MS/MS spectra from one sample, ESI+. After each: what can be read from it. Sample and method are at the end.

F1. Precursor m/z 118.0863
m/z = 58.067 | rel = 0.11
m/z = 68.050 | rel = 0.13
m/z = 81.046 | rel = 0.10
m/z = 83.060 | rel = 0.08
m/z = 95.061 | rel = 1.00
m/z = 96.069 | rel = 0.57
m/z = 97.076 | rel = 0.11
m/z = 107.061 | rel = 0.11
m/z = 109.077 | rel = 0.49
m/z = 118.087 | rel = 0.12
No confident formula. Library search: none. tR 15 s.

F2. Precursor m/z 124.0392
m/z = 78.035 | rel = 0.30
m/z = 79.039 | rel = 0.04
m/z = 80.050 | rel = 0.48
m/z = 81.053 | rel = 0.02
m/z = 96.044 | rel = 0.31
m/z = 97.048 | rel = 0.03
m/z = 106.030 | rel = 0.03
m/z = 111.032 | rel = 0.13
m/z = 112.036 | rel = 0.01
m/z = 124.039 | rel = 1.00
[M+H]+ of C6H5NO2, probably nicotinic acid, O=C(O)c1cccnc1. Class: Pyridines and derivatives. (p = 0.89). tR 18 s.
Ranked candidates for C6H5NO2 [M+H]+: nicotinic acid, O=C(O)c1cccnc1, p=89% | none of these, p=11%
Peak assignments: m/z 78.035 C5H4N+ loss of CH2O2 | m/z 80.050 C5H6N+ loss of CO2 | m/z 96.044 C5H6NO+ loss of CO | m/z 106.030 C6H4NO+ loss of H2O | m/z 111.032 C5H5NO2+• | m/z 124.039 C6H6NO2+ (precursor)

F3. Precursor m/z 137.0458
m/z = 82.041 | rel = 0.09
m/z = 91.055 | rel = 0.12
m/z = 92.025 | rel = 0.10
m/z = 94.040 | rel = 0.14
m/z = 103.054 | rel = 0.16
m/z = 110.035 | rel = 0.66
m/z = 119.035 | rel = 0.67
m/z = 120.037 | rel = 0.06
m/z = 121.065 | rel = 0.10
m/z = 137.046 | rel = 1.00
[M+H]+ of C5H4N4O, probably Hypoxanthine, Oc1ncnc2nc[nH]c12. (p = 0.82). tR 20 s.
Ranked candidates for C5H4N4O [M+H]+: Hypoxanthine, Oc1ncnc2nc[nH]c12, p=82% | Allopurinol, Oc1ncnc2n[nH]cc12, p=5% | none of these, p=13%
Peak assignments: m/z 82.041 C3H4N3+ loss of C2HNO | m/z 92.025 C4H2N3+ loss of CH3NO | m/z 94.040 C4H4N3+ loss of HNCO | m/z 110.035 C4H4N3O+ loss of HCN | m/z 119.035 C5H3N4+ loss of H2O | m/z 137.046 C5H5N4O+ (precursor)

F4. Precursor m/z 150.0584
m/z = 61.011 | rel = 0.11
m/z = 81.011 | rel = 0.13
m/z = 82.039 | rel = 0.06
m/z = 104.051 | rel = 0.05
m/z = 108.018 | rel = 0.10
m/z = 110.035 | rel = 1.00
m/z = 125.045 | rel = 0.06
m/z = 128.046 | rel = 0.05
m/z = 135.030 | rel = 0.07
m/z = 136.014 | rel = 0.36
Best ion formula, uncertain: C5H12NO2S+. Some main peaks are unassigned, so the spectrum may be mixed. tR 20 s.

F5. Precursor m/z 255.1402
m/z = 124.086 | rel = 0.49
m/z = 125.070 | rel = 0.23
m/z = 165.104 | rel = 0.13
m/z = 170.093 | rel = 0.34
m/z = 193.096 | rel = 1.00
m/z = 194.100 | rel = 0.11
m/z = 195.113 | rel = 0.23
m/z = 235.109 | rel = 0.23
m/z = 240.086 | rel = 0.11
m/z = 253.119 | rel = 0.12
No confident formula. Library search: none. tR 24 s.

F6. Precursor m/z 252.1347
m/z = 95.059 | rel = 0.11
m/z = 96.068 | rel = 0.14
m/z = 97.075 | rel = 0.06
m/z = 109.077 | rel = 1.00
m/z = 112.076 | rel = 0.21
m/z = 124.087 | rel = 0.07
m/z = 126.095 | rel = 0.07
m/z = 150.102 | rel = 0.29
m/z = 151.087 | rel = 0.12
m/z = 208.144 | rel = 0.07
Formula candidates: C12H18N3O3+, score 0.53. Top candidate: [M+H]+ of C12H17N3O3. If C12H18N3O3+: main product ions: 208.144 C11H18N3O+, 151.087 C8H11N2O+, 150.102 C8H12N3+, 124.087 C6H10N3+, 112.076 C6H10NO+, 109.077 C6H9N2+. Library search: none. tR 37 s.

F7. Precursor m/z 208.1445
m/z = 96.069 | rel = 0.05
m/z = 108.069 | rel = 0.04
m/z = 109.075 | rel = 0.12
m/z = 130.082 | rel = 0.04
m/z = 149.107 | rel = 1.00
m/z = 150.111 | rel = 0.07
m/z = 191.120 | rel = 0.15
Formula candidates: C11H18N3O+, score 0.83. Top candidate: [M+H]+ of C11H17N3O. If C11H18N3O+: peaks explained: 149.107 C9H13N2+, 109.075 C6H9N2+. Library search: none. tR 40 s.

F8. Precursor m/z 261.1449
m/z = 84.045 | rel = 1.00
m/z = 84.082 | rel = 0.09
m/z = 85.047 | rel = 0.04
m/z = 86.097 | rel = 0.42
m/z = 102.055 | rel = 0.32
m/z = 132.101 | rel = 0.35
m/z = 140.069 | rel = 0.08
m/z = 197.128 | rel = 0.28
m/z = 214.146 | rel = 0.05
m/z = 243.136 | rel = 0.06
C11H21N2O5+; most likely C11H20N2O5 as [M+H]+. No structure assigned. Class: Carboxylic acids and derivatives. This scan alone may not settle the call. (p = 0.82). tR 41 s.
Ranked candidates for C11H20N2O5 [M+H]+: Glu-Leu, CC(C)CC(NC(=O)C(N)CCC(=O)O)C(=O)O, p=11% | gamma-Glu-Ile, CCC(C)C(NC(=O)CCC(N)C(=O)O)C(=O)O, p=7% | glutamylisoleucine, CCC(C)C(NC(=O)C(N)CCC(=O)O)C(=O)O, p=3% | gamma-Glutamylleucine, CC(C)CC(NC(=O)CCC(N)C(=O)O)C(=O)O, p=3% | none of these, p=76%
Peak assignments: m/z 84.045 C4H6NO+ | m/z 84.082 C5H10N+ | m/z 86.097 C5H12N+ | m/z 102.055 C4H8NO2+ | m/z 132.101 C6H14NO2+

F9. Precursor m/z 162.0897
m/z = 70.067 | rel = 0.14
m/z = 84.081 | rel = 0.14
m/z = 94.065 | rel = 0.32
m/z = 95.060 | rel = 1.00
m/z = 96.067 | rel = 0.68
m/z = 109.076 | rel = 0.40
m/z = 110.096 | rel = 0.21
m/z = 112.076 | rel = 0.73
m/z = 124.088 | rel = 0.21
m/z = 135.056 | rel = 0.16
By mass alone: 112.076 C6H10NO+, 109.076 C6H9N2+, 95.060 C5H7N2+, 94.065 C6H8N+, 84.081 C5H10N+. No confident formula. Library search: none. tR 42 s.

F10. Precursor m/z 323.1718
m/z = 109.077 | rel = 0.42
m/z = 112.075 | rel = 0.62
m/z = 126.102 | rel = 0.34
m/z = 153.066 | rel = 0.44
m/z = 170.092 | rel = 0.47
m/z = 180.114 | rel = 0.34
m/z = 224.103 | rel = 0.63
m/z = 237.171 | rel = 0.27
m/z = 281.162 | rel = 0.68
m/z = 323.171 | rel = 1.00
C15H23N4O4+; most likely C15H22N4O4 as [M+H]+. No structure assigned. (p = 0.77). tR 43 s.
Peak assignments: m/z 109.077 C6H9N2+ | m/z 126.102 C6H12N3+ | m/z 153.066 C7H9N2O2+ | m/z 170.092 C7H12N3O2+ | m/z 224.103 C10H14N3O3+ loss of C5H9NO | m/z 237.171 C12H21N4O+ loss of C3H2O3 | m/z 281.162 C13H21N4O3+ loss of C2H2O | m/z 323.171 C15H23N4O4+ (precursor)

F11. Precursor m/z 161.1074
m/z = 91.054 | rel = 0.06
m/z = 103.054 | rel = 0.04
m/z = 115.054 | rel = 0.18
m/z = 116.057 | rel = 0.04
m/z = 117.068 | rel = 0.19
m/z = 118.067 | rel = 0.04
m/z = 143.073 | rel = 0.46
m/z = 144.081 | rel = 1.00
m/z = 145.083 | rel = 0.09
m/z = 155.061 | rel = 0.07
[M+H]+ of C10H12N2, probably Tryptamine, NCCc1c[nH]c2ccccc12. Class: Indoles and derivatives. (p = 0.83). tR 74 s.
Ranked candidates for C10H12N2 [M+H]+: Tryptamine, NCCc1c[nH]c2ccccc12, p=83% | none of these, p=17%
Peak assignments: m/z 91.054 C7H7+ loss of C3H6N2 | m/z 103.054 C8H7+ loss of C2H6N2 | m/z 115.054 C9H7+ loss of CH6N2 | m/z 143.073 C10H9N+• | m/z 144.081 C10H10N+ loss of NH3

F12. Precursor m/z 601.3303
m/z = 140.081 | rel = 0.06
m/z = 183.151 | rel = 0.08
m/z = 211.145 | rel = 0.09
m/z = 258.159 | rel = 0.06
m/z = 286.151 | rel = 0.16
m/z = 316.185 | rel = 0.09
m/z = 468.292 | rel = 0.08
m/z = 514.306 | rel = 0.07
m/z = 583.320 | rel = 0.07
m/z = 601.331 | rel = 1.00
C25H45N8O9+; most likely C25H44N8O9 as [M+H]+. No structure assigned. Class: Polypeptides. This scan alone may not settle the call. (p = 0.88). tR 87 s.
Peak assignments: m/z 211.145 C11H19N2O2+ | m/z 316.185 C12H24N6O4+• | m/z 468.292 C20H42N3O9+ | m/z 583.320 C25H43N8O8+ loss of H2O | m/z 601.331 C25H45N8O9+ (precursor)

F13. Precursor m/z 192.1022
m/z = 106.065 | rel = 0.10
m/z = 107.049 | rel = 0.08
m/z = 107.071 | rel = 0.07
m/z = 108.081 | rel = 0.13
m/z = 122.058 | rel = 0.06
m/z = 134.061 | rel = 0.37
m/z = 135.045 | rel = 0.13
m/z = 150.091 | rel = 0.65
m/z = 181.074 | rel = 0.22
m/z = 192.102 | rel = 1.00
Ion formula C11H14NO2+; adduct and structure open. This scan alone may not settle the call. (p = 0.98). tR 159 s.
Peak assignments: m/z 106.065 C7H8N+ loss of C4H6O2 | m/z 107.049 C7H7O+ loss of C4H7NO | m/z 108.081 C7H10N+ loss of C4H4O2 | m/z 134.061 C8H8NO+ loss of C3H6O | m/z 150.091 C9H12NO+ loss of C2H2O | m/z 192.102 C11H14NO2+ (precursor)

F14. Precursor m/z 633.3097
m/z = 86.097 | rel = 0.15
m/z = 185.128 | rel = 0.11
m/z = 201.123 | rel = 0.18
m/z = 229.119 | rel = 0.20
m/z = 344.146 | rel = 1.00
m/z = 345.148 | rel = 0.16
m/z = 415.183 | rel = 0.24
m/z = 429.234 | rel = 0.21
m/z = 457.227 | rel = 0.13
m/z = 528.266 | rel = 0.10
Best ion formula, uncertain: C26H45N6O12+. (p = 0.69). tR 176 s.
Peak assignments: m/z 86.097 C5H12N+ | m/z 185.128 C9H17N2O2+ | m/z 201.123 C9H17N2O3+ | m/z 344.146 C14H22N3O7+ | m/z 528.266 C23H38N5O9+

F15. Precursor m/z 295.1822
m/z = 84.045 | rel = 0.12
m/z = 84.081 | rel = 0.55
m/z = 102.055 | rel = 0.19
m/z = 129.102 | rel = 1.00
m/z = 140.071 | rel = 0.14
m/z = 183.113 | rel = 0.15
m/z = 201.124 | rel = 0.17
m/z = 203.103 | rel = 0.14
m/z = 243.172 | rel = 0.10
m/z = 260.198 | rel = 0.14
By mass alone: 84.081 C5H10N+, 84.045 C4H6NO+. Often a marker: 84.081 (lysine or pipecolate immonium); isomers are possible. No confident formula. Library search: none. tR 185 s.

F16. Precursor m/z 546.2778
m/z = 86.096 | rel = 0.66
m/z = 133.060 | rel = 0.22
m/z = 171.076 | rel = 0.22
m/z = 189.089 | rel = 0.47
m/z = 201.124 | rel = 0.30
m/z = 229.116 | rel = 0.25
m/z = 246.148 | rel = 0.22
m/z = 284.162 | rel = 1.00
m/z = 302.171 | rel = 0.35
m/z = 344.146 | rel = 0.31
C23H40N5O10+; most likely C23H39N5O10 as [M+H]+. No structure assigned. Class: Polypeptides. This scan alone may not settle the call. (p = 0.93). tR 187 s.
Peak assignments: m/z 86.096 C5H12N+ | m/z 201.124 C9H17N2O3+ | m/z 229.116 C8H15N5O3+• | m/z 284.162 C13H22N3O4+ | m/z 302.171 C13H24N3O5+ | m/z 344.146 C14H22N3O7+

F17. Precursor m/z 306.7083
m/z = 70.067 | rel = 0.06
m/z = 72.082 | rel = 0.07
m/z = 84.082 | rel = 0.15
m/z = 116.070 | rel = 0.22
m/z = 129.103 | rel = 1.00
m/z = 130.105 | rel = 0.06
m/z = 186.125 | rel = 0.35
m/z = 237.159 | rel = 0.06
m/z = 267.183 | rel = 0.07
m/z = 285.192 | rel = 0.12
No confident formula. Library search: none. tR 192 s.

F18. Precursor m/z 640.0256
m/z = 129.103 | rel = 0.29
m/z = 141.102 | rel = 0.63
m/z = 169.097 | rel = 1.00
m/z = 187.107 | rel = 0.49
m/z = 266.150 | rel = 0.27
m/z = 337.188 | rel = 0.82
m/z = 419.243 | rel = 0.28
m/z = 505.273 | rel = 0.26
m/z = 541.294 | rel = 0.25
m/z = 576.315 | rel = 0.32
By mass alone: 169.097 C8H13N2O2+, 141.102 C7H13N2O+, 129.103 C6H13N2O+. No confident formula. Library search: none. tR 192 s.

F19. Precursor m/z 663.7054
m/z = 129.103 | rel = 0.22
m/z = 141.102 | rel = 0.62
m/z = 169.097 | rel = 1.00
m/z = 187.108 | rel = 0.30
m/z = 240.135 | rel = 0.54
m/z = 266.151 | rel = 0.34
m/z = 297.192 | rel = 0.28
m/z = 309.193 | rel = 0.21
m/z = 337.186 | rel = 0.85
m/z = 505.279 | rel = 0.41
By mass alone: 129.103 C6H13N2O+. No confident formula. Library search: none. tR 194 s.

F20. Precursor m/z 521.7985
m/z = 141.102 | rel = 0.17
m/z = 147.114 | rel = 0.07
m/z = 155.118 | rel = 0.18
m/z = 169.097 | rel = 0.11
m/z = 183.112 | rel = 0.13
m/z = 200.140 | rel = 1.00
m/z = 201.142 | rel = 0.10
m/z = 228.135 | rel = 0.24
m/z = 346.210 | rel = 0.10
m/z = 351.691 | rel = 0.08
By mass alone: 155.118 C8H15N2O+. No confident formula. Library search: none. tR 197 s.

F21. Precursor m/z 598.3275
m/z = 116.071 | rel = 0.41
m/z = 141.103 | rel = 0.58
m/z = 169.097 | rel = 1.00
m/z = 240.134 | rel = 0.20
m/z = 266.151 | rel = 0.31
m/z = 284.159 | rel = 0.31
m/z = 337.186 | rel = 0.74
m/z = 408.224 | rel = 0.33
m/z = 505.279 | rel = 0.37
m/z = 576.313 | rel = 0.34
By mass alone: 141.103 C7H13N2O+, 116.071 C5H10NO2+. No confident formula. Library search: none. tR 205 s.

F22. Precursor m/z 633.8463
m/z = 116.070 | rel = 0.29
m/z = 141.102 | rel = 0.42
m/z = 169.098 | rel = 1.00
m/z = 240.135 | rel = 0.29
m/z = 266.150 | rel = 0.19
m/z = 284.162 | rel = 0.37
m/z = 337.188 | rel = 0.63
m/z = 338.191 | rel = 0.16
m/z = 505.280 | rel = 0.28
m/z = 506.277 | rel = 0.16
By mass alone: 169.098 C8H13N2O2+. No confident formula. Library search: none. tR 208 s.

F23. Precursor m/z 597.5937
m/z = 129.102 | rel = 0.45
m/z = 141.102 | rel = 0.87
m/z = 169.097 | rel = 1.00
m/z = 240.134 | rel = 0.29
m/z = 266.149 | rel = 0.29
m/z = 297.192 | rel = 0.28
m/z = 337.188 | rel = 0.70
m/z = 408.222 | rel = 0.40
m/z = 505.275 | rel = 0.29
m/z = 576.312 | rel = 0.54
No confident formula. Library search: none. tR 212 s.

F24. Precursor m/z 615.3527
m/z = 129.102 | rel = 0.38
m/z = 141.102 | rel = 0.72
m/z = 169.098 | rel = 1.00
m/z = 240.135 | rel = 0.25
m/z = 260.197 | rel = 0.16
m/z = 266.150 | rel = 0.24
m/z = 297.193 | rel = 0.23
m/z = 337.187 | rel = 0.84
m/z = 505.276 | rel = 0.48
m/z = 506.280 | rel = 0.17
By mass alone: 169.098 C8H13N2O2+. No confident formula. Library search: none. tR 212 s.

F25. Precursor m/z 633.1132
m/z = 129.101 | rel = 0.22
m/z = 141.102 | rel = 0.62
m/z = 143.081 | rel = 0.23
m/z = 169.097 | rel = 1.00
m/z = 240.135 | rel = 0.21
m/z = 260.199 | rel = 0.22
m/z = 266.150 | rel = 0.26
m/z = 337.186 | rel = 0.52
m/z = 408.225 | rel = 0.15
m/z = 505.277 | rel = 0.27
By mass alone: 169.097 C8H13N2O2+, 143.081 C6H11N2O2+. No confident formula. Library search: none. tR 214 s.

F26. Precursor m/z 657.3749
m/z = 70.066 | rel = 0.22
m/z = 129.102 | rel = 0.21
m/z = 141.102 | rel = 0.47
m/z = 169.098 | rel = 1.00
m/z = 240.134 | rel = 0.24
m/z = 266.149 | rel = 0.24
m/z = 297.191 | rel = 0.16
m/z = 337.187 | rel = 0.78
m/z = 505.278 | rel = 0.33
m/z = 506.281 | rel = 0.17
By mass alone: 169.098 C8H13N2O2+, 70.066 C4H8N+. Often a marker: 70.066 (proline immonium); isomers are possible. No confident formula. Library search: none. tR 217 s.

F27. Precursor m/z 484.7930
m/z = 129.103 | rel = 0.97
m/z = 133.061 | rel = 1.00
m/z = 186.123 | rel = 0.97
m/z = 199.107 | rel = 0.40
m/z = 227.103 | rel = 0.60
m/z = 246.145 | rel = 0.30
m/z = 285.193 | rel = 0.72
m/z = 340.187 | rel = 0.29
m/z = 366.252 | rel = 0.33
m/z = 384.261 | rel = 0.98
By mass alone: 129.103 C6H13N2O+. No confident formula. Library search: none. tR 218 s.

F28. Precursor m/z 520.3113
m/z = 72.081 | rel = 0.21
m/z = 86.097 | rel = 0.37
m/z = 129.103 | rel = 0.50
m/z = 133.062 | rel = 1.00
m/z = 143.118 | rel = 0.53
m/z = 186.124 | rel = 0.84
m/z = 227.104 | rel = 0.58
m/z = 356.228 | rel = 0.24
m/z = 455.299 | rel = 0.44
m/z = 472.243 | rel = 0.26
Best ion formula, uncertain: C25H46NO10+. This spectrum alone may not be enough to confirm it. Some main peaks are unassigned, so the spectrum may be mixed. tR 223 s.

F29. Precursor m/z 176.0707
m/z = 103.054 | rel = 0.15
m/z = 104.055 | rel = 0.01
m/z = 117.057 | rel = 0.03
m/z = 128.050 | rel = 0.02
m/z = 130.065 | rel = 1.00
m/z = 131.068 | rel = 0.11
Tentatively Indole-3-acetic acid, O=C(O)Cc1c[nH]c2ccccc12 (C10H9NO2, [M+H]+). Class: Indoles and derivatives. (p = 0.55). tR 230 s.
Ranked candidates for C10H9NO2 [M+H]+: Indole-3-acetic acid, O=C(O)Cc1c[nH]c2ccccc12, p=55% | none of these, p=45%
Peak assignments: m/z 103.054 C8H7+ loss of C2H3NO2 | m/z 130.065 C9H8N+ loss of CH2O2

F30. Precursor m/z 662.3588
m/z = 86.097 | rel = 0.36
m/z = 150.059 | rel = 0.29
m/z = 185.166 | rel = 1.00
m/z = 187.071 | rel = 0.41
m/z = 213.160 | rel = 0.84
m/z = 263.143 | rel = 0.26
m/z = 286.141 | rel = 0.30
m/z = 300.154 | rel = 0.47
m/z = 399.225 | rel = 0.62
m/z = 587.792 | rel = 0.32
By mass alone: 86.097 C5H12N+. Often a marker: 86.097 (leucine or isoleucine immonium); isomers are possible. No confident formula. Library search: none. tR 233 s.

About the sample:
Source given for the study: food metagenome
Instrument: maXis
Extract: ethanol-water (19:1)
Material: ground meat
Method: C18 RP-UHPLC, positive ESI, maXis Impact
Strain: Empire brand, raised without antibiotics
Study: Sytem wide MS class 2018 Food group 1 meat
Keywords: meat, food, GFOP
